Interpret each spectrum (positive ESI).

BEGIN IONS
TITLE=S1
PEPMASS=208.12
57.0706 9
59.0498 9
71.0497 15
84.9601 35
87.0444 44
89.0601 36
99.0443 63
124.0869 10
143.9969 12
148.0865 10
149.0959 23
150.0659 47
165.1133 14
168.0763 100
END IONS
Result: Low-mass fragments fit 124.0869 C6H10N3+, 89.0601 C4H9O2+, 87.0444 C4H7O2+, 71.0497 C4H7O+, 59.0498 C3H7O+, 57.0706 C4H9+. Commonly read as 89.0601 (polyethylene glycol unit), though other structures fit. No formula scored well. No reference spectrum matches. RT = 12.0 min

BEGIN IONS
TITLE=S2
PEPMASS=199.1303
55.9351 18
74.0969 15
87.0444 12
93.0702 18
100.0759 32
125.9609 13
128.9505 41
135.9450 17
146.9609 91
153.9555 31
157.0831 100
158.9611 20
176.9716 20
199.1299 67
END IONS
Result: No formula scored well. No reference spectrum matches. RT = 12.0 min

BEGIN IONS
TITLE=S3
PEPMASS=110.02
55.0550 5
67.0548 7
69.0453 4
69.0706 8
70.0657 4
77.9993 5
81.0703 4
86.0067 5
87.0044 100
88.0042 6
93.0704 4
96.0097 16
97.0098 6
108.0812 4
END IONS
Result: No formula scored well. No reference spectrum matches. RT = 12.0 min

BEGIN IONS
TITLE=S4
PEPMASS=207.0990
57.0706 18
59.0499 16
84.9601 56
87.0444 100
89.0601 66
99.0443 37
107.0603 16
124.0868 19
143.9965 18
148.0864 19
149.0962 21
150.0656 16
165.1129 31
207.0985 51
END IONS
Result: Low-mass fragments fit 124.0868 C6H10N3+, 99.0443 C5H7O2+, 89.0601 C4H9O2+, 87.0444 C4H7O2+, 59.0499 C3H7O+, 57.0706 C4H9+. Commonly read as 89.0601 (polyethylene glycol unit), though other structures fit. No formula scored well. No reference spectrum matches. RT = 12.0 min

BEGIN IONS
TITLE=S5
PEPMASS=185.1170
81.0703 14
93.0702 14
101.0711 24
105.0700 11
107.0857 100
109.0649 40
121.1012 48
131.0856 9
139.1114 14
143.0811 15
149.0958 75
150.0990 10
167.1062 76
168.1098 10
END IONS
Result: Low-mass fragments fit 121.1012 C9H13+, 109.0649 C7H9O+, 107.0857 C8H11+, 93.0702 C7H9+, 81.0703 C6H9+. No formula scored well. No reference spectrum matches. RT = 12.0 min

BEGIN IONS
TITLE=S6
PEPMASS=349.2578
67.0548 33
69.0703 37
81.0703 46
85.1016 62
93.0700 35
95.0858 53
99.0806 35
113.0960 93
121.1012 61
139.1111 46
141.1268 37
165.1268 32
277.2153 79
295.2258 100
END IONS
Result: Low-mass fragments fit 121.1012 C9H13+, 99.0806 C6H11O+, 95.0858 C7H11+, 93.0700 C7H9+, 85.1016 C6H13+, 81.0703 C6H9+, 69.0703 C5H9+, 67.0548 C5H7+. No formula scored well. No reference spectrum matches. RT = 12.0 min

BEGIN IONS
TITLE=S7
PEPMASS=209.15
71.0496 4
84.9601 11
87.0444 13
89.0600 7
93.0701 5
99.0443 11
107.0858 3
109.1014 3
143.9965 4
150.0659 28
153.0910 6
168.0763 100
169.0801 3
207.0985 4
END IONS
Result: Low-mass fragments fit 89.0600 C4H9O2+, 87.0444 C4H7O2+. No formula scored well. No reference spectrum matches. RT = 12.0 min

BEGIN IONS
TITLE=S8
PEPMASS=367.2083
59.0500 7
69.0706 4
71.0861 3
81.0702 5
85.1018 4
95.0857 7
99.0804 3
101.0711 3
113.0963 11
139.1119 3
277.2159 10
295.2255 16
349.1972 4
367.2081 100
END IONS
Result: Low-mass fragments fit 139.1119 C9H15O+, 113.0963 C7H13O+, 101.0711 C4H9N2O+, 99.0804 C6H11O+, 95.0857 C7H11+, 85.1018 C6H13+, 81.0702 C6H9+, 71.0861 C5H11+, 69.0706 C5H9+. No formula scored well. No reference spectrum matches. RT = 12.1 min

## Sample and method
Organism: Streptomyces griseoflavus
Instrument: Q Exactive
Preparation in this study: LC-purified hormaomycin analysed on a Q Exactive mass spectrometer.
Run type: standard
Method: Q Exactive
Strain: W384
Material: hormaomycin (LC purified)
Title: hormaomycin (Streptomyces griseoflavus W384)
